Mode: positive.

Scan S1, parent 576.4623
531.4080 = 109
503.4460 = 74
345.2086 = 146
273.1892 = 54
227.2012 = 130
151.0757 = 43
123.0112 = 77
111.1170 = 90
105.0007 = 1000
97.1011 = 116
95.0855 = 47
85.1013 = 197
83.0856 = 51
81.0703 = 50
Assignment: Low-mass fragments fit 111.1170 C8H15+, 97.1011 C7H13+, 85.1013 C6H13+, 83.0856 C6H11+, 81.0703 C6H9+. RT 10.5 min.

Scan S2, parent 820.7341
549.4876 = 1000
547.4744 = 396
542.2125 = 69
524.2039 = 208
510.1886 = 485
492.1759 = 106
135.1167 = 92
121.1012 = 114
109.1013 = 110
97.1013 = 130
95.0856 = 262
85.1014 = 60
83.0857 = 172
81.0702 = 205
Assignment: Low-mass fragments fit 135.1167 C10H15+, 121.1012 C9H13+, 109.1013 C8H13+, 97.1013 C7H13+, 95.0856 C7H11+, 85.1014 C6H13+, 83.0857 C6H11+, 81.0702 C6H9+. RT 10.4 min.

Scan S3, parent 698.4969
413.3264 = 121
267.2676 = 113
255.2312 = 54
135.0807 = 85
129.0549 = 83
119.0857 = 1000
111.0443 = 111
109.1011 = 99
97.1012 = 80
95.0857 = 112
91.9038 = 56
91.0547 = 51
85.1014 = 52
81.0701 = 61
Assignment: Tentatively CCCCCCCCCCCCCCCCCC(=O)OCC(O)C1OC(c2ccc(C)c(C)c2)OC2COC(c3ccc(C)c(C)c3)OC21 or a related isomer (C42H64O7, [M+NH4]+). RT 10.6 min.
Structure candidates for C42H64O7 [M+NH4]+, most likely first: CCCCCCCCCCCCCCCCCC(=O)OCC(O)C1OC(c2ccc(C)c(C)c2)OC2COC(c3ccc(C)c(C)c3)OC21 0.56 | other 0.44
Fragment ions: 81.0701: C6H9+ | 85.1014: C6H13+ | 91.0547: C7H7+ | 95.0857: C7H11+ | 97.1012: C7H13+ | 109.1011: C8H13+ | 111.0443: C6H7O2+ | 119.0857: C9H11+ | 129.0549: C6H9O3+ | 135.0807: C9H11O+ | 255.2312: C16H31O2+ | 267.2676: C18H35O+ | 413.3264: C24H45O5+

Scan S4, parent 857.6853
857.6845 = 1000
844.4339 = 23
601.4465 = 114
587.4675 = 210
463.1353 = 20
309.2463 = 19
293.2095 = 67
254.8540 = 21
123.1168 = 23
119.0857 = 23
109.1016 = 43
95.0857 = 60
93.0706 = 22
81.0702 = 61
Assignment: Ion formula probably C51H94NaO8+. RT 9.9 min.
Fragment ions: 81.0702: C6H9+ | 93.0706: C7H9+ | 95.0857: C7H11+ | 109.1016: C8H13+ | 119.0857: C9H11+ | 123.1168: C9H15+ | 293.2095: C16H30NaO3+ | 601.4465: C35H62NaO6+ | 857.6845: precursor

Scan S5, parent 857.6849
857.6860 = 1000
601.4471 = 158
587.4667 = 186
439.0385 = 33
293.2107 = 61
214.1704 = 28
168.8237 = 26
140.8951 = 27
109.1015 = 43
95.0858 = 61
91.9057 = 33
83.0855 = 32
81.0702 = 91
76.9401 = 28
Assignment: Ion formula probably C51H94NaO8+. RT 9.8 min.
Fragment ions: 81.0702: C6H9+ | 83.0855: C6H11+ | 95.0858: C7H11+ | 109.1015: C8H13+ | 293.2107: C18H29O3+ | 857.6860: precursor

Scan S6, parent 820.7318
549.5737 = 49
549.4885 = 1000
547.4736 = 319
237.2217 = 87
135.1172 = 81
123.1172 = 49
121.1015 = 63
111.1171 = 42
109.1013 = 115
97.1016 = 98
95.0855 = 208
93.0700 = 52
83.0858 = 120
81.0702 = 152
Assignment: Low-mass fragments fit 135.1172 C10H15+, 121.1015 C9H13+, 109.1013 C8H13+, 97.1016 C7H13+, 95.0855 C7H11+, 93.0700 C7H9+, 83.0858 C6H11+, 81.0702 C6H9+. RT 9.9 min.

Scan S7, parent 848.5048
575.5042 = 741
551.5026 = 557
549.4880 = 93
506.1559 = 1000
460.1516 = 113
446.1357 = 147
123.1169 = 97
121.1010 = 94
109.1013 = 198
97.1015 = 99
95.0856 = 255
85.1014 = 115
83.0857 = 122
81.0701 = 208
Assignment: Low-mass fragments fit 123.1169 C9H15+, 121.1010 C9H13+, 109.1013 C8H13+, 97.1015 C7H13+, 95.0856 C7H11+, 85.1014 C6H13+, 83.0857 C6H11+, 81.0701 C6H9+. RT 10.7 min.

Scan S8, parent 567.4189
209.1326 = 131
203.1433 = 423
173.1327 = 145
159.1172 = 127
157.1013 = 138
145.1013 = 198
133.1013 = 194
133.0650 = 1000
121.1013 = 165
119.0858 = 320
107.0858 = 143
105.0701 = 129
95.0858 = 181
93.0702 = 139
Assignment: Tentatively 4'-hydroxyechinenone, CC(C=CC=C(C)C=CC1=C(C)C(=O)CCC1(C)C)=CC=CC=C(C)C=CC=C(C)C=CC1=C(C)C(O)CCC1(C)C or a related isomer (C40H54O2, [M+H]+). RT 9.7 min.
Structure candidates for C40H54O2 [M+H]+, most likely first: 3'-Hydroxyechinenone, CC(C=CC=C(C)C=CC1=C(C)CC(O)CC1(C)C)=CC=CC=C(C)C=CC=C(C)C=CC1=C(C)C(=O)CCC1(C)C 0.17 | 4'-hydroxyechinenone, CC(C=CC=C(C)C=CC1=C(C)C(=O)CCC1(C)C)=CC=CC=C(C)C=CC=C(C)C=CC1=C(C)C(O)CCC1(C)C 0.10 | CC(C=CC=C(C)C=CC1=C(C)C(=O)CCC1(C)C)=CC=CC=C(C)C=CC=C(C)C=CC1=C(C)CCC(O)C1(C)C 0.04 | other 0.69
Fragment ions: 93.0702: C7H9+ | 95.0858: C7H11+ | 105.0701: C8H9+ | 107.0858: C8H11+ | 119.0858: C9H11+ | 121.1013: C9H13+ | 133.0650: C9H9O+ | 133.1013: C10H13+ | 145.1013: C11H13+ | 157.1013: C12H13+ | 159.1172: C12H15+ | 173.1327: C13H17+ | 203.1433: C14H19O+ | 209.1326: C16H17+

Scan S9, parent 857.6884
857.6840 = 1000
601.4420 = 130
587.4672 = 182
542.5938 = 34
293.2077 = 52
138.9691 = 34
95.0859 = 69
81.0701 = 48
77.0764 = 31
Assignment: Ion formula probably C51H94NaO8+. RT 9.7 min.
Fragment ions: 81.0701: C6H9+ | 95.0859: C7H11+ | 857.6840: precursor

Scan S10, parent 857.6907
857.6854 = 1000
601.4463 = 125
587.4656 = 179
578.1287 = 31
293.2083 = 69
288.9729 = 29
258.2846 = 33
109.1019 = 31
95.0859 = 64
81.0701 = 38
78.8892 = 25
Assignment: Low-mass fragments fit 109.1019 C8H13+, 95.0859 C7H11+, 81.0701 C6H9+. RT 9.9 min.

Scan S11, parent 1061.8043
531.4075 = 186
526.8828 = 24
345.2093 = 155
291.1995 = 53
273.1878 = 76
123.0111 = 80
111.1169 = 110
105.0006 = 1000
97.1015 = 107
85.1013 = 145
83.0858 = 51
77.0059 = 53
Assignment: Ion formula probably C60H117O10S2+. RT 10.5 min.
Structure candidates for C30H58O5S [2M+H]+, most likely first: Didodecyl 3,3'-sulphinylbispropionate, CCCCCCCCCCCCOC(=O)CC[S+]([O-])CCC(=O)OCCCCCCCCCCCC 0.30 | other 0.70
Fragment ions: 77.0059: C2H5OS+ | 83.0858: C6H11+ | 85.1013: C6H13+ | 97.1015: C7H13+ | 105.0006: C3H5O2S+ | 111.1169: C8H15+ | 123.0111: C3H7O3S+ | 273.1878: C15H29O2S+ | 291.1995: C15H31O3S+ | 345.2093: C18H33O4S+

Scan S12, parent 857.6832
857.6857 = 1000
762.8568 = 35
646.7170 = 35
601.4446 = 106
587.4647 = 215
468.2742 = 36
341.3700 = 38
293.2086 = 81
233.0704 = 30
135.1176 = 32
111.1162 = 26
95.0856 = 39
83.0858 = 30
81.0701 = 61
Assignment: Ion formula probably C51H94NaO8+. RT 9.9 min.
Fragment ions: 81.0701: C6H9+ | 83.0858: C6H11+ | 95.0856: C7H11+ | 111.1162: C8H15+ | 135.1176: C10H15+ | 293.2086: C16H30NaO3+ | 587.4647: C35H64NaO5+ | 601.4446: C35H62NaO6+ | 857.6857: precursor

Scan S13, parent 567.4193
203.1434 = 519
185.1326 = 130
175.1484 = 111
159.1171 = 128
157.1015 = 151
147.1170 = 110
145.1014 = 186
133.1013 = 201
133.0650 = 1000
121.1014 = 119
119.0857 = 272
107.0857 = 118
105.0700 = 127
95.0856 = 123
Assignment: Tentatively 4'-hydroxyechinenone, CC(C=CC=C(C)C=CC1=C(C)C(=O)CCC1(C)C)=CC=CC=C(C)C=CC=C(C)C=CC1=C(C)C(O)CCC1(C)C or a related isomer (C40H54O2, [M+H]+). RT 9.8 min.
Structure candidates for C40H54O2 [M+H]+, most likely first: 3'-Hydroxyechinenone, CC(C=CC=C(C)C=CC1=C(C)CC(O)CC1(C)C)=CC=CC=C(C)C=CC=C(C)C=CC1=C(C)C(=O)CCC1(C)C 0.17 | 4'-hydroxyechinenone, CC(C=CC=C(C)C=CC1=C(C)C(=O)CCC1(C)C)=CC=CC=C(C)C=CC=C(C)C=CC1=C(C)C(O)CCC1(C)C 0.10 | CC(C=CC=C(C)C=CC1=C(C)C(=O)CCC1(C)C)=CC=CC=C(C)C=CC=C(C)C=CC1=C(C)CCC(O)C1(C)C 0.04 | other 0.69
Fragment ions: 95.0856: C7H11+ | 105.0700: C8H9+ | 107.0857: C8H11+ | 119.0857: C9H11+ | 121.1014: C9H13+ | 133.0650: C9H9O+ | 133.1013: C10H13+ | 145.1014: C11H13+ | 147.1170: C11H15+ | 157.1015: C12H13+ | 159.1171: C12H15+ | 175.1484: C13H19+ | 185.1326: C14H17+ | 203.1434: C14H19O+

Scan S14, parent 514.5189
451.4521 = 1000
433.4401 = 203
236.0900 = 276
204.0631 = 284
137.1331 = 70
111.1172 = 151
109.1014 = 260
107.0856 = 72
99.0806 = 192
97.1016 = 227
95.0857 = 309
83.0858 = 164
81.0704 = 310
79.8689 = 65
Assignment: Ion C32H68NO3+, likely [M+NH4]+ of C32H64O3; structure open. RT 9.9 min.
Fragment ions: 81.0704: C6H9+ | 83.0858: C6H11+ | 95.0857: C7H11+ | 97.1016: C7H13+ | 99.0806: C6H11O+ | 107.0856: C8H11+ | 109.1014: C8H13+ | 111.1172: C8H15+ | 137.1331: C10H17+ | 433.4401: C30H57O+ | 451.4521: C30H59O2+

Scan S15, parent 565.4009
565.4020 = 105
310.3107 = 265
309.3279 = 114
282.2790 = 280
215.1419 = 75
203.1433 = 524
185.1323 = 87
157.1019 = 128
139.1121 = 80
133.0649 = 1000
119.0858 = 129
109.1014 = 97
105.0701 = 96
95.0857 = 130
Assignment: Tentative formulas, best first: C35H53N2O4+ 0.56. If C35H53N2O4+: assigned ions: 310.3107 C20H40NO+, 309.3279 C20H41N2+, 282.2790 C18H36NO+, 203.1433 C14H19O+, 185.1323 C14H17+, 157.1019 C12H13+, 139.1121 C9H15O+, 133.0649 C9H9O+, 119.0858 C9H11+, 109.1014 C8H13+, 105.0701 C8H9+, 95.0857 C7H11+. RT 10.0 min.

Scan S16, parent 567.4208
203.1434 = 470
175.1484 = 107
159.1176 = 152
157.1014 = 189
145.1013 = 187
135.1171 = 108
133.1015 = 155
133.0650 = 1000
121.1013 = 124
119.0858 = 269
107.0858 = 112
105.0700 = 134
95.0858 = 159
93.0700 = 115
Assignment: Tentatively 4'-hydroxyechinenone, CC(C=CC=C(C)C=CC1=C(C)C(=O)CCC1(C)C)=CC=CC=C(C)C=CC=C(C)C=CC1=C(C)C(O)CCC1(C)C or a related isomer (C40H54O2, [M+H]+). RT 9.6 min.
Structure candidates for C40H54O2 [M+H]+, most likely first: 3'-Hydroxyechinenone, CC(C=CC=C(C)C=CC1=C(C)CC(O)CC1(C)C)=CC=CC=C(C)C=CC=C(C)C=CC1=C(C)C(=O)CCC1(C)C 0.17 | 4'-hydroxyechinenone, CC(C=CC=C(C)C=CC1=C(C)C(=O)CCC1(C)C)=CC=CC=C(C)C=CC=C(C)C=CC1=C(C)C(O)CCC1(C)C 0.10 | CC(C=CC=C(C)C=CC1=C(C)C(=O)CCC1(C)C)=CC=CC=C(C)C=CC=C(C)C=CC1=C(C)CCC(O)C1(C)C 0.04 | other 0.69
Fragment ions: 93.0700: C7H9+ | 95.0858: C7H11+ | 105.0700: C8H9+ | 107.0858: C8H11+ | 119.0858: C9H11+ | 121.1013: C9H13+ | 133.0650: C9H9O+ | 133.1015: C10H13+ | 135.1171: C10H15+ | 145.1013: C11H13+ | 157.1014: C12H13+ | 159.1176: C12H15+ | 175.1484: C13H19+ | 203.1434: C14H19O+

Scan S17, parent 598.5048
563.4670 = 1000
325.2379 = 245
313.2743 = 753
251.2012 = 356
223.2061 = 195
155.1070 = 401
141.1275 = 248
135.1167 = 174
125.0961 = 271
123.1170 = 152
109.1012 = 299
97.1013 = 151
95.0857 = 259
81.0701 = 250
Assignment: Ion formula probably C35H68NO6+. RT 10.5 min.
Fragment ions: 81.0701: C6H9+ | 95.0857: C7H11+ | 97.1013: C7H13+ | 109.1012: C8H13+ | 123.1170: C9H15+ | 125.0961: C8H13O+ | 135.1167: C10H15+ | 141.1275: C9H17O+ | 155.1070: C9H15O2+ | 223.2061: C15H27O+ | 251.2012: C16H27O2+ | 313.2743: C19H37O3+ | 325.2379: C19H33O4+ | 563.4670: C35H63O5+

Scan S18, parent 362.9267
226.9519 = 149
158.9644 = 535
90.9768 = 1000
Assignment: Likely salt cluster ion: C5H5O10Na6+. RT 9.6 min.

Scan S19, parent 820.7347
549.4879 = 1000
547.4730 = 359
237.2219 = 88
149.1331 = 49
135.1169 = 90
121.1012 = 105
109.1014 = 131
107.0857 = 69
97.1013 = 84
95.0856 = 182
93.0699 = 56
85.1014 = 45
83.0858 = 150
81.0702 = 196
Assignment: Low-mass fragments fit 135.1169 C10H15+, 121.1012 C9H13+, 109.1014 C8H13+, 107.0857 C8H11+, 97.1013 C7H13+, 95.0856 C7H11+, 93.0699 C7H9+, 83.0858 C6H11+, 81.0702 C6H9+. RT 9.9 min.

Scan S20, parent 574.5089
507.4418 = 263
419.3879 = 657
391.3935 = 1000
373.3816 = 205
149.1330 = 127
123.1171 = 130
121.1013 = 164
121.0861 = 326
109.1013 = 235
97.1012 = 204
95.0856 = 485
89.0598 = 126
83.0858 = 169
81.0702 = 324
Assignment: Low-mass fragments fit 149.1330 C11H17+, 123.1171 C9H15+, 121.1013 C9H13+, 121.0861 C5H13O3+, 109.1013 C8H13+, 97.1012 C7H13+, 95.0856 C7H11+, 89.0598 C4H9O2+, 83.0858 C6H11+, 81.0702 C6H9+. RT 9.9 min.

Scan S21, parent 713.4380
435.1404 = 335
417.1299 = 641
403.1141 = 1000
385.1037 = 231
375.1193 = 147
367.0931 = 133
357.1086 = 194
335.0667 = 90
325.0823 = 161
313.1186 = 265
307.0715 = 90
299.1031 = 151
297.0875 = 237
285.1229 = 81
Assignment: Tentative formulas, best first: C40H61N2O9+ 0.22. RT 9.8 min.

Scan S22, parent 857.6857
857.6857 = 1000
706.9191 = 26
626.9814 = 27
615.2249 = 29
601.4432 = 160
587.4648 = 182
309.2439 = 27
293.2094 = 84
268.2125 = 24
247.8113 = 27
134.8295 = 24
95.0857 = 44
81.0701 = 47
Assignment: Ion formula probably C51H94NaO8+. RT 9.7 min.
Fragment ions: 81.0701: C6H9+ | 95.0857: C7H11+ | 293.2094: C16H30NaO3+ | 309.2439: C19H33O3+ | 587.4648: C35H64NaO5+ | 601.4432: C35H62NaO6+ | 857.6857: precursor

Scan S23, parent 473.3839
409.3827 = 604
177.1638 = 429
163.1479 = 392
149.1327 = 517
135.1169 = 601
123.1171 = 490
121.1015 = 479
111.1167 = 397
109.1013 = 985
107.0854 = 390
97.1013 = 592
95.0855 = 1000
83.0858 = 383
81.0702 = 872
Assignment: Tentative formulas, best first: C27H53O6+ 0.89. If right, neutral C27H52O6, [M+H]+. If C27H53O6+: peaks explained: 177.1638 C13H21+, 163.1479 C12H19+, 149.1327 C11H17+, 135.1169 C10H15+, 123.1171 C9H15+, 121.1015 C9H13+, 111.1167 C8H15+, 109.1013 C8H13+, 107.0854 C8H11+, 97.1013 C7H13+, 95.0855 C7H11+, 83.0858 C6H11+, 81.0702 C6H9+. RT 10.2 min.

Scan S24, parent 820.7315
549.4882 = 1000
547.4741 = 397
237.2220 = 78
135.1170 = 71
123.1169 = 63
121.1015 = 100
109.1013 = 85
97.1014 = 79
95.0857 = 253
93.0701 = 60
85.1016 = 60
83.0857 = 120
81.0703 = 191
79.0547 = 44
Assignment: Low-mass fragments fit 135.1170 C10H15+, 123.1169 C9H15+, 121.1015 C9H13+, 109.1013 C8H13+, 97.1014 C7H13+, 95.0857 C7H11+, 93.0701 C7H9+, 85.1016 C6H13+, 83.0857 C6H11+, 81.0703 C6H9+. RT 9.8 min.

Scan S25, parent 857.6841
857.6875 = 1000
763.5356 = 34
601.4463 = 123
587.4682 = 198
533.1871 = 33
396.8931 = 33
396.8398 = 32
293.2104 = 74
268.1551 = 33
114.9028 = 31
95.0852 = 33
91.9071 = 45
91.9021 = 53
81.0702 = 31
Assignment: Ion formula probably C51H94NaO8+. RT 9.7 min.
Fragment ions: 81.0702: C6H9+ | 95.0852: C7H11+ | 293.2104: C18H29O3+ | 587.4682: C37H63O5+ | 601.4463: C35H62NaO6+ | 857.6875: precursor

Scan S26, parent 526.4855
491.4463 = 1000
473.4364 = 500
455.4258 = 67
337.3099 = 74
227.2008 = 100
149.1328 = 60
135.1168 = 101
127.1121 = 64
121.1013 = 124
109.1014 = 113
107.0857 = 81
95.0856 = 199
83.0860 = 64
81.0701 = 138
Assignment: Ion formula probably C32H64NO4+. A better scan would help confirm this. RT 9.9 min.
Fragment ions: 81.0701: C6H9+ | 83.0860: C6H11+ | 95.0856: C7H11+ | 107.0857: C8H11+ | 109.1014: C8H13+ | 121.1013: C9H13+ | 127.1121: C8H15O+ | 135.1168: C10H15+ | 149.1328: C11H17+ | 227.2008: C14H27O2+ | 337.3099: C22H41O2+ | 455.4258: C32H55O+ | 473.4364: C32H57O2+ | 491.4463: C32H59O3+

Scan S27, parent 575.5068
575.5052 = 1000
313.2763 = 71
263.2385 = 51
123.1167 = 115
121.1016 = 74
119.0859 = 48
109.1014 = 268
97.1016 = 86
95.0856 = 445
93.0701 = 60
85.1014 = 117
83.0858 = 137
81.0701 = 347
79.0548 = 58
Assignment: Low-mass fragments fit 123.1167 C9H15+, 121.1016 C9H13+, 119.0859 C9H11+, 109.1014 C8H13+, 97.1016 C7H13+, 95.0856 C7H11+, 93.0701 C7H9+, 85.1014 C6H13+, 83.0858 C6H11+, 81.0701 C6H9+, 79.0548 C6H7+. RT 10.8 min.

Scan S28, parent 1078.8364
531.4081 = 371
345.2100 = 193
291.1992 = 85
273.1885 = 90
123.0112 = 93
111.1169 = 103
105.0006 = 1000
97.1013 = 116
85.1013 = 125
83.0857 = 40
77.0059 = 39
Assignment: Tentatively CCCCCCCCCCCCOC(=O)CCSCCC(=O)OCCCCCCC(O)CCCCC or a related isomer (C30H58O5S, [2M+NH4]+). Another ion of the same compound would help confirm this. RT 10.5 min.
Fragment ions: 85.1013: C6H13+ | 97.1013: C7H13+ | 105.0006: C3H5O2S+ | 111.1169: C8H15+ | 123.0112: C3H7O3S+ | 273.1885: C15H29O2S+ | 291.1992: C15H31O3S+ | 345.2100: C18H33O4S+

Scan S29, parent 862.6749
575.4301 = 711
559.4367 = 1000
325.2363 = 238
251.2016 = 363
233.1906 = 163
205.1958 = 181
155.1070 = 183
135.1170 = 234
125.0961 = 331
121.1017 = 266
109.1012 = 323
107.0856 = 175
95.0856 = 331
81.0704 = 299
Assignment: Low-mass fragments fit 155.1070 C9H15O2+, 135.1170 C10H15+, 125.0961 C8H13O+, 121.1017 C9H13+, 109.1012 C8H13+, 107.0856 C8H11+, 95.0856 C7H11+, 81.0704 C6H9+. RT 10.8 min.

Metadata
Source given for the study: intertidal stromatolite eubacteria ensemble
Instrument: Q Exactive
Preparation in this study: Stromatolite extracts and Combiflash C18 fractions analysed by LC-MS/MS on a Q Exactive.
Setting: intertidal pool
Data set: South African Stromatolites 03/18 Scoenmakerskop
